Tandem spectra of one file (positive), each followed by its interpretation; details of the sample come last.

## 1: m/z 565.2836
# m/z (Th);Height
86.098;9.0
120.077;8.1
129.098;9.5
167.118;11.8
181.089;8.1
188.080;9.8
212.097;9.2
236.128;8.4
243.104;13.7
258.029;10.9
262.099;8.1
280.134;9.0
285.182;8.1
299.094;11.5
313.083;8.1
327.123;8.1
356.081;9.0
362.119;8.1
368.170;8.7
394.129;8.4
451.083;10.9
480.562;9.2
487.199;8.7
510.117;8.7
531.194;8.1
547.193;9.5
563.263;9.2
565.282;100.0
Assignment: Tentative composition C24H46NaO13+. Another ion of the same compound would help confirm this. Retention time: 2.5 min.

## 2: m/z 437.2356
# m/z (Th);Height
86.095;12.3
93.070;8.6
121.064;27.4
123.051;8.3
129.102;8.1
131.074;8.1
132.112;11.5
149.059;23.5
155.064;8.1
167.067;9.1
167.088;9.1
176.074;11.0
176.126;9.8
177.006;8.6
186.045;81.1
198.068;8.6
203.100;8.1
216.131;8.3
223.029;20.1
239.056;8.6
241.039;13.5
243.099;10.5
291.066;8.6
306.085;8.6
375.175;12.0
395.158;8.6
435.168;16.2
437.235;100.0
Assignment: Small ions: 121.064 C8H9O+, 93.070 C7H9+. No confident formula. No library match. Retention time: 2.5 min.

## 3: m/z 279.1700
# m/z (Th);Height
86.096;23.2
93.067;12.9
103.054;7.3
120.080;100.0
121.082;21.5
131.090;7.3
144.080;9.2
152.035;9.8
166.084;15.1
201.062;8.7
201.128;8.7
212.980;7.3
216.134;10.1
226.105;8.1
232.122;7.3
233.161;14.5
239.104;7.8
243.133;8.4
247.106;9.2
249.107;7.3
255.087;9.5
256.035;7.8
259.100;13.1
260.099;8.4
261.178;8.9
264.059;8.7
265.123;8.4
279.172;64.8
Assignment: Small ions: 144.080 C10H10N+, 120.080 C8H10N+, 86.096 C5H12N+. Tentative formulas, best first: C15H23N2O3+ 0.21. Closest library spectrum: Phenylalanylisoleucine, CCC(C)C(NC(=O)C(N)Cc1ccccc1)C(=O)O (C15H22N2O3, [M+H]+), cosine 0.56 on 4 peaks; too weak to name it. Retention time: 2.7 min.

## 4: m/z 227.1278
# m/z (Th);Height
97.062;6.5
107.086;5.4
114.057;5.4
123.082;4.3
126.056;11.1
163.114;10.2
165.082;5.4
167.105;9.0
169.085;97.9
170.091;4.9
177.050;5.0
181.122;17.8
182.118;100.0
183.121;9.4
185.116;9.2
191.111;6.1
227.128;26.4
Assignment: Tentative composition C12H19O4+. Retention time: 2.7 min.

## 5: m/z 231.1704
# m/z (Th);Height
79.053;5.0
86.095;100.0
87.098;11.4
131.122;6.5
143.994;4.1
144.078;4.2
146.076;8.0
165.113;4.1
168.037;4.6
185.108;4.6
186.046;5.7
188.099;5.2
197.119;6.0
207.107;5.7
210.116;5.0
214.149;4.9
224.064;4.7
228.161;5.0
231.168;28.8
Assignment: Likely formula C11H22N2O3 ([M+H]+, ion C11H23N2O3+). Class: Carboxylic acids and derivatives. A better scan would help confirm this. (p = 0.92). Retention time: 2.5 min.
Fragment ions: 79.053 C6H7+; 86.095 C5H12N+; 231.168 C11H23N2O3+ (precursor)
Ranked candidates for C11H22N2O3 [M+H]+: 0.30 CCCCNCC(=O)NC(C(=O)O)C(C)C; 0.03 H-Ile-Val-OH, CCC(C)C(N)C(=O)NC(C(=O)O)C(C)C; 0.03 Valylleucine, CC(C)CC(NC(=O)C(N)C(C)C)C(=O)O; 0.64 none of these

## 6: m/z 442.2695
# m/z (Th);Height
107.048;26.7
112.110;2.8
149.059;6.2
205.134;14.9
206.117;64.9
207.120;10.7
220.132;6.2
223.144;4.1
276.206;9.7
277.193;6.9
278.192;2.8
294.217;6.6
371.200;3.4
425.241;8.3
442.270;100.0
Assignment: Likely formula C25H35N3O4 ([M+H]+, ion C25H36N3O4+). Class: Phenols. (p = 0.86). Retention time: 2.5 min.
Fragment ions: 107.048 C7H7O+; 149.059 C9H9O2+; 206.117 C12H16NO2+; 220.132 C13H18NO2+; 276.206 C16H26N3O+; 277.193 C21H25+; 294.217 C18H30O3+•; 425.241 C25H33N2O4+ (NH3 lost); 442.270 C25H36N3O4+ (precursor)
Ranked candidates for C25H35N3O4 [M+H]+: 0.11 NCCCCN(CCCNC(=O)CCc1ccc(O)cc1)C(=O)CCc1ccc(O)cc1 (in silico); 0.05 O=C(CCc1ccc(O)cc1)NCCCCNCCCNC(=O)CCc1ccc(O)cc1 (in silico); 0.84 none of these

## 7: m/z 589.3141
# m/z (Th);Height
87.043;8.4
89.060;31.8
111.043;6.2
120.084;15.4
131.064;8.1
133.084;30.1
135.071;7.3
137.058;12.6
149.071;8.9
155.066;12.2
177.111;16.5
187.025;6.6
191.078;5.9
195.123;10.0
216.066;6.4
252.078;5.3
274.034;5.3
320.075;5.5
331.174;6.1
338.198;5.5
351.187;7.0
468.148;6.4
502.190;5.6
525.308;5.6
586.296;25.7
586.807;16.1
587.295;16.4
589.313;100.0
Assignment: Small ions: 89.060 C4H9O2+, 87.043 C4H7O2+. No confident formula. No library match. Retention time: 2.7 min.

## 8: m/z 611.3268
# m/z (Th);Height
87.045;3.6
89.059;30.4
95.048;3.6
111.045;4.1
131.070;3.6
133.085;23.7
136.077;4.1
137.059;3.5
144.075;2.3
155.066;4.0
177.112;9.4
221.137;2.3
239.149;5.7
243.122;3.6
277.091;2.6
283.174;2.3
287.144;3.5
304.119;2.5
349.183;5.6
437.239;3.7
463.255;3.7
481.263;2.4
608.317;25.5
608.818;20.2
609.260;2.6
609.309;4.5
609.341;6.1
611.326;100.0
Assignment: Small ions: 137.059 C8H9O2+, 133.085 C6H13O3+, 131.070 C6H11O3+, 89.059 C4H9O2+. No confident formula. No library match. Retention time: 2.7 min.

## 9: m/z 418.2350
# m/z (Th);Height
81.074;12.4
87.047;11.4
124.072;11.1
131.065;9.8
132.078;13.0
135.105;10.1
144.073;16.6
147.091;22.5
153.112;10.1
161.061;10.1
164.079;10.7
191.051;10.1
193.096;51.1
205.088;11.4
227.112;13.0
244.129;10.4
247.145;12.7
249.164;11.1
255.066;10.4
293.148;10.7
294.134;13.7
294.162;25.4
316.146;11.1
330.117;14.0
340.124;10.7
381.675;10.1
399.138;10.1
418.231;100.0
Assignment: Tentative composition C22H32N3O5+. A better scan would help confirm this. Retention time: 2.7 min.

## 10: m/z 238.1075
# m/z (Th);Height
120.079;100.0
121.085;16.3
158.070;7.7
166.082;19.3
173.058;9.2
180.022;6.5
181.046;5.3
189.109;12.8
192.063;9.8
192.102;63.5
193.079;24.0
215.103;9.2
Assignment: Ion formula C12H16NO4+; adduct and structure open. A better scan would help confirm this. Retention time: 2.6 min.

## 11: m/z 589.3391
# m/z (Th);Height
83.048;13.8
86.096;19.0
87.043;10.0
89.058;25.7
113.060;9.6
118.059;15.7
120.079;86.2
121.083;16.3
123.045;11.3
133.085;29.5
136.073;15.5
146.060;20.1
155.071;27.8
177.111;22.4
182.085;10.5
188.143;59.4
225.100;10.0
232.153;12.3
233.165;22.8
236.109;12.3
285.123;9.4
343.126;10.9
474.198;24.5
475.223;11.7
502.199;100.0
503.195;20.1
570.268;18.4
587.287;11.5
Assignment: Small ions: 87.043 C4H7O2+, 86.096 C5H12N+. No confident formula. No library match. Retention time: 2.7 min.

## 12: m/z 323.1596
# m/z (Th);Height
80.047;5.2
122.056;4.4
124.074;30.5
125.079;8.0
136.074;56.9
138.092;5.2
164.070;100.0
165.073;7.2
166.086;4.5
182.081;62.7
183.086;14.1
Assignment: Likely formula C16H22N2O5 ([M+H]+, ion C16H23N2O5+). A better scan would help confirm this. (p = 0.74). Retention time: 2.5 min.
Fragment ions: 136.074 C8H10NO+; 164.070 C9H10NO2+; 166.086 C9H12NO2+; 182.081 C9H12NO3+

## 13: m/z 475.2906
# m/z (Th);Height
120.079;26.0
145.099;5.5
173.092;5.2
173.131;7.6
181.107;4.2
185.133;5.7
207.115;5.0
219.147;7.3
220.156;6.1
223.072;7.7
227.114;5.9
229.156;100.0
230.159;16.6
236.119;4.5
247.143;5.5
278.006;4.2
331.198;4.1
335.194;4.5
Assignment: Tentative composition C25H39N4O5+. (p = 0.56). Retention time: 2.7 min.
Fragment ions: 173.092 C7H13N2O3+; 173.131 C13H17+; 229.156 C14H19N3+•; 247.143 C14H19N2O2+; 335.194 C18H27N2O4+

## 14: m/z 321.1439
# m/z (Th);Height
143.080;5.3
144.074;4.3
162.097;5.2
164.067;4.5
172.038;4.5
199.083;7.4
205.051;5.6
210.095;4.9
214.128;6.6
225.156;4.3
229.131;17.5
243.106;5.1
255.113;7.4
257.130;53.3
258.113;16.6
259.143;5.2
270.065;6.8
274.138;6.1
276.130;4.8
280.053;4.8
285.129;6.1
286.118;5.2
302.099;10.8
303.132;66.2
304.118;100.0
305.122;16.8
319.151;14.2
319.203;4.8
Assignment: Tentative composition C16H21N2O5+. Retention time: 2.7 min.

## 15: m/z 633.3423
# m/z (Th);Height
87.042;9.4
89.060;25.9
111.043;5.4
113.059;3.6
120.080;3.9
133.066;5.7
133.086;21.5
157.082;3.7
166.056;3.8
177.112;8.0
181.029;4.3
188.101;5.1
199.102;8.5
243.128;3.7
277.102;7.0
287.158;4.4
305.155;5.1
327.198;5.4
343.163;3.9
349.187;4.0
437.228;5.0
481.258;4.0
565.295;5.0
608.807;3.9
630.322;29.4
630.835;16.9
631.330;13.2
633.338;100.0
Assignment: Small ions: 133.086 C6H13O3+, 120.080 C8H10N+, 111.043 C6H7O2+. No confident formula. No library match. Retention time: 2.7 min.

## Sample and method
Source: Homo sapiens
Acquired on: maXis
Sample metadata: clinical group: healthy; extract: methanol-water (1:1); method: reverse phase C18, ESI positive, maXis II; material: feces
Dataset: twin study
Tags: fecal, NAFLD, twins
